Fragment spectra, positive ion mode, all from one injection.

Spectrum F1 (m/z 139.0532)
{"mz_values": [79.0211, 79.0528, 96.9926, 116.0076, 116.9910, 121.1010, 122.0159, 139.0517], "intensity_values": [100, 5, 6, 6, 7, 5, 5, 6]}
Tentative formulas, best first: C3H11N2O2S+ 0.11. RT 1.2 min.

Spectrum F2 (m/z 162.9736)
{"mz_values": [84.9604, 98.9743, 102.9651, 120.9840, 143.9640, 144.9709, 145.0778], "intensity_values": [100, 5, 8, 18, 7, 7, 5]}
Reads as inorganic or metal-containing ion. RT 1.4 min.

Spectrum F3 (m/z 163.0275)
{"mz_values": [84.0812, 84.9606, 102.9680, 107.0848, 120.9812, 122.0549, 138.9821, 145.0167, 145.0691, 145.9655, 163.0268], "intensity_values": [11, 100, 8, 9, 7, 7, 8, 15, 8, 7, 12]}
Reads as inorganic or metal-containing ion. RT 1.5 min.

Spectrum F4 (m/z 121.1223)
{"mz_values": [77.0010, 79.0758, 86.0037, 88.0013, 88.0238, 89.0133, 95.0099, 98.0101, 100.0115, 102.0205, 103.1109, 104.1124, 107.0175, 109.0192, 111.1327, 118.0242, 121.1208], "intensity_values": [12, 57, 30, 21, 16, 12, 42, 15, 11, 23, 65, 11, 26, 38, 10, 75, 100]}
Precursor loses H2O to 103.1109, C3H6 to 79.0758. By mass alone: 103.1109 C6H15O+. RT 1.8 min.

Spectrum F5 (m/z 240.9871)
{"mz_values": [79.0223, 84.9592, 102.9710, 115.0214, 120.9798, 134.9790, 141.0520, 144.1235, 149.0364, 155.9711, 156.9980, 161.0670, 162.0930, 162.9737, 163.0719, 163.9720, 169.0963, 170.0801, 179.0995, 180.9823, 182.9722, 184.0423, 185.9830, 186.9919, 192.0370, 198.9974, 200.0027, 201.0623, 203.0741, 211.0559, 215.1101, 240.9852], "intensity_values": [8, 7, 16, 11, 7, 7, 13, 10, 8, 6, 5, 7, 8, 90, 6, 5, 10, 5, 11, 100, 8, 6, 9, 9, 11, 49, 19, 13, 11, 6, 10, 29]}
Reads as inorganic or metal-containing ion. This scan alone may not settle the call. RT 2.0 min.

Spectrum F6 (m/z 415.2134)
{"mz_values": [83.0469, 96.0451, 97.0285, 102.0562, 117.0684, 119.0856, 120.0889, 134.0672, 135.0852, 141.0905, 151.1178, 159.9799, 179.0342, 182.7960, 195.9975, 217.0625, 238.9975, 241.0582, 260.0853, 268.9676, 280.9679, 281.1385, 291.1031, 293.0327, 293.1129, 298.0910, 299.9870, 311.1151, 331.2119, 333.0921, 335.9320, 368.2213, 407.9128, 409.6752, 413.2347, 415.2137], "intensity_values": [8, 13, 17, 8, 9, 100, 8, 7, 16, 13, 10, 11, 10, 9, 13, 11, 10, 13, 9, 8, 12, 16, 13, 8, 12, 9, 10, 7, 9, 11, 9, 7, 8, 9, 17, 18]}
By mass alone: 119.0856 C9H11+, 96.0451 C5H6NO+. RT 2.0 min.

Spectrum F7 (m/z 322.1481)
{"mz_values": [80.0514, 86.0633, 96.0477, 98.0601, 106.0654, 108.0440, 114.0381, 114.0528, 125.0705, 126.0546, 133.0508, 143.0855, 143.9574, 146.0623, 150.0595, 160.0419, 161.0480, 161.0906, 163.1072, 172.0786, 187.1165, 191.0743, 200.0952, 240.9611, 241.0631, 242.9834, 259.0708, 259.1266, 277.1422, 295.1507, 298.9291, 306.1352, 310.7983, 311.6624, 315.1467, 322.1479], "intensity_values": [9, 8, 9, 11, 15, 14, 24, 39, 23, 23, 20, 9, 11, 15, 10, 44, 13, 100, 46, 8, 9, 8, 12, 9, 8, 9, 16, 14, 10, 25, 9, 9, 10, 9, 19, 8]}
By mass alone: 161.0906 C6H13N2O3+, 143.0855 C11H11+, 106.0654 C7H8N+. RT 2.0 min.

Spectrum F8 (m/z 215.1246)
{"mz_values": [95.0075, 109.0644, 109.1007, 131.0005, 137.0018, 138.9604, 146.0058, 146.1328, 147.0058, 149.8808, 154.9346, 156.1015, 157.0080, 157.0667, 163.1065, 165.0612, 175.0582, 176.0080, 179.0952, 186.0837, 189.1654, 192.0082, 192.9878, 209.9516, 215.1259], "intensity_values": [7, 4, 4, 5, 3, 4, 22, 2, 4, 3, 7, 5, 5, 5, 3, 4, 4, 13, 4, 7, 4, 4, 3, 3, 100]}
By mass alone: 163.1065 C6H15N2O3+. RT 2.1 min.

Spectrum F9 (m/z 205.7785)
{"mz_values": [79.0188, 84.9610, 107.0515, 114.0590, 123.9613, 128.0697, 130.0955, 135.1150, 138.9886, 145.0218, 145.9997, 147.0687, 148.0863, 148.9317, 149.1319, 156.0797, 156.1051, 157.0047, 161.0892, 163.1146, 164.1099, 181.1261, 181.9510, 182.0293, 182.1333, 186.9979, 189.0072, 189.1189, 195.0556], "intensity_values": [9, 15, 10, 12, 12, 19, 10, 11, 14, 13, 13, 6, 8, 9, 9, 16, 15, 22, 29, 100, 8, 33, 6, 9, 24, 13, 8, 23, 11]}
Unassigned. RT 2.4 min.

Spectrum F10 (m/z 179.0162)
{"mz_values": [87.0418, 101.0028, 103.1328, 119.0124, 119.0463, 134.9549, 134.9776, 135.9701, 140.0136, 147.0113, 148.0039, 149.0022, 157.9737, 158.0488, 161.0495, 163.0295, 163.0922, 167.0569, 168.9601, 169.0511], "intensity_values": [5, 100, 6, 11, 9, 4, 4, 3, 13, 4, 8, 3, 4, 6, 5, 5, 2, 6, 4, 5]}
Tentative composition C4H12NaO2S2+. This scan alone may not settle the call. RT 2.4 min.
Annotated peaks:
m/z 101.0028 C2H6NaOS+
m/z 134.9549 CH4NaO2S2+

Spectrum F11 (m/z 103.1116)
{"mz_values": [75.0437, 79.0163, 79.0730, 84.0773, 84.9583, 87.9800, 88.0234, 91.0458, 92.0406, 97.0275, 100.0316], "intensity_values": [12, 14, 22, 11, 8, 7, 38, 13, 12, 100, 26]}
Tentative composition C6H15O+. The call may need more than this one scan. Much of the strong signal is not assigned to this ion. RT 2.4 min.

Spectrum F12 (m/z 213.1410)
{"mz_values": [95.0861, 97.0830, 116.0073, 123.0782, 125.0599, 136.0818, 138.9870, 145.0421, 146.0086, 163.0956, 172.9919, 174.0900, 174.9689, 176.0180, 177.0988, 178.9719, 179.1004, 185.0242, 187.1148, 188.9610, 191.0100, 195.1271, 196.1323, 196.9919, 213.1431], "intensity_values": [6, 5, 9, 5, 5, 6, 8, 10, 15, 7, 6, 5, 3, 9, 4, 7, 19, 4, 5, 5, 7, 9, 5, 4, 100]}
By mass alone: 95.0861 C7H11+. RT 2.5 min.

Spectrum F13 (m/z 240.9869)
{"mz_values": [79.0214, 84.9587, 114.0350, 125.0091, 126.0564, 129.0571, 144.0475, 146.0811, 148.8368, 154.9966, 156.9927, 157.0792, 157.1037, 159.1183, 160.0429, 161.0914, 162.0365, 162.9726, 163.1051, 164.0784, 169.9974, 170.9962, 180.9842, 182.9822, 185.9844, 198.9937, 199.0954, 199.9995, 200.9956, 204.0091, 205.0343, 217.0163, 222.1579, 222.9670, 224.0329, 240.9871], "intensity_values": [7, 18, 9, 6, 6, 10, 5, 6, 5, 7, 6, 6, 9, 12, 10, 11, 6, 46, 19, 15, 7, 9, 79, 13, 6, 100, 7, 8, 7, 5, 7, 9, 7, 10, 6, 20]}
Reads as inorganic or metal-containing ion. This scan alone may not settle the call. RT 2.5 min.

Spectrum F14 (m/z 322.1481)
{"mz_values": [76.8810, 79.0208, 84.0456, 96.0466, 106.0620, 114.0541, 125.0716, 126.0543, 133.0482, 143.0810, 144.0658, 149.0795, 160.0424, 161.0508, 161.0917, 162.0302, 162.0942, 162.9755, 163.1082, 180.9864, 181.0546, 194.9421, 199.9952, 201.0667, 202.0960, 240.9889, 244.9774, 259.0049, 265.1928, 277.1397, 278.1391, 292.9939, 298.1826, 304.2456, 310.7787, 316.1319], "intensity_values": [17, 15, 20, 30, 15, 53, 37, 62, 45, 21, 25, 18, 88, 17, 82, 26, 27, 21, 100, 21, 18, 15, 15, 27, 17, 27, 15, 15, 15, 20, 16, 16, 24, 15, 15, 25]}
By mass alone: 144.0658 C6H10NO3+, 125.0716 C6H9N2O+, 114.0541 C5H8NO2+. RT 2.5 min.

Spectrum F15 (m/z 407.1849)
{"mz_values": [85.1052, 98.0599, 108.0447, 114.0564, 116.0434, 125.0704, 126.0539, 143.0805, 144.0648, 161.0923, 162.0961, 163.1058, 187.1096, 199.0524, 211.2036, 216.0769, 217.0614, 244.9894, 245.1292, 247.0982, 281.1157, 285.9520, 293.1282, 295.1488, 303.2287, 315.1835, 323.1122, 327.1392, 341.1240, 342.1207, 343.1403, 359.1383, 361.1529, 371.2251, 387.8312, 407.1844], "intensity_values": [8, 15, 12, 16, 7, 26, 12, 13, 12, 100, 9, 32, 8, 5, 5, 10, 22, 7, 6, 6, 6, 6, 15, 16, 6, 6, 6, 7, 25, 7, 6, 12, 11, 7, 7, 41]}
By mass alone: 144.0648 C6H10NO3+, 143.0805 C6H11N2O2+, 108.0447 C6H6NO+. RT 2.6 min.

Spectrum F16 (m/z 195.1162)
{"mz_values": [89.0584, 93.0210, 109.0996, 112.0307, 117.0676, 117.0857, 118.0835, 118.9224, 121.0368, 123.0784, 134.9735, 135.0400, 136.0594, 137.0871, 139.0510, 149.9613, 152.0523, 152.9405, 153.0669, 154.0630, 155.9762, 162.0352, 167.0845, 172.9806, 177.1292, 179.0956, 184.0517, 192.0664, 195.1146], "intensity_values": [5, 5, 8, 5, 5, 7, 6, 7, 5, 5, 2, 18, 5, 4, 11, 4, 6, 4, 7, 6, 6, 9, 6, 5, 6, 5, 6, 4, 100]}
Precursor loses C2H4 to 167.0845. By mass alone: 89.0584 C4H9O2+. RT 2.7 min.

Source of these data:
Instrument: maXis
Run type: blank
Project: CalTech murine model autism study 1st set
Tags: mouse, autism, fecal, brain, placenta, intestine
